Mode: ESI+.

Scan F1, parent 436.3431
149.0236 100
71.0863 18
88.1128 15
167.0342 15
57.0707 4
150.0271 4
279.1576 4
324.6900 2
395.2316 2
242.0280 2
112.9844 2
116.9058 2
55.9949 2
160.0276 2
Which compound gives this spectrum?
C26H46NO4+; most likely C26H42O4 as [M+NH4]+. No structure assigned. Confidence 0.91. RT = 15.6 min.
Fragment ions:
- 57.0707 C4H9+
- 71.0863 C5H11+
- 149.0236 C8H5O3+
- 167.0342 C8H7O4+
Structure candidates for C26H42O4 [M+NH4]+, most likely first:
- Dinonyl phthalate, CCCCCCCCCOC(=O)c1ccccc1C(=O)OCCCCCCCCC 0.11
- Octyl decyl phthalate, CCCCCCCCCCOC(=O)c1ccccc1C(=O)OCCCCCCCC 0.05
- 1-O-heptyl 2-O-undecyl benzene-1,2-dicarboxylate, CCCCCCCCCCCOC(=O)c1ccccc1C(=O)OCCCCCCC 0.04
- bis(2-ethylheptyl) benzene-1,2-dicarboxylate, CCCCCC(CC)COC(=O)c1ccccc1C(=O)OCC(CC)CCCCC 0.03
- something else 0.77

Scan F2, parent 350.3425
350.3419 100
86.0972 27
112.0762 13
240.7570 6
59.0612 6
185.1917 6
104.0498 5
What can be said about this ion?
C23H44NO+; most likely C23H43NO as [M+H]+. No structure assigned. Confidence 0.79. RT = 15.7 min.
Fragment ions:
- 86.0972 C5H12N+
- 112.0762 C6H10NO+
- 185.1917 C12H25O+
- 350.3419 C23H44NO+ precursor

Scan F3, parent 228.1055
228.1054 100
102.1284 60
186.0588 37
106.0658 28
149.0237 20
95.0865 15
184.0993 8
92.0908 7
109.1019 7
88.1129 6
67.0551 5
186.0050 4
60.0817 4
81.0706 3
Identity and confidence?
Mass differences fit C3H6 to 186.0588. Formula candidates: C11H18NO2S+ 0.88. The first would be C11H17NO2S as [M+H]+. Under C11H18NO2S+: fragments: 186.0588 C8H12NO2S+, 109.1019 C8H13+, 106.0658 C7H8N+, 95.0865 C7H11+, 88.1129 C5H14N+, 81.0706 C6H9+, 67.0551 C5H7+, 60.0817 C3H10N+. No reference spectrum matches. RT = 15.7 min

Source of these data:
Organism or sample type: Homo sapiens
Preparation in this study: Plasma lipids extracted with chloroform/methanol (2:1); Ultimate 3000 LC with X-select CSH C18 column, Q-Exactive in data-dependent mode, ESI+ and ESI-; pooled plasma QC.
Material: plasma
Method: positive mode (ESI+)
Extract: chloroform/methanol (2:1)
Study: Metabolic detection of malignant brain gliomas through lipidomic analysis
Tags: Malignant brain gliomas, Lipidomics
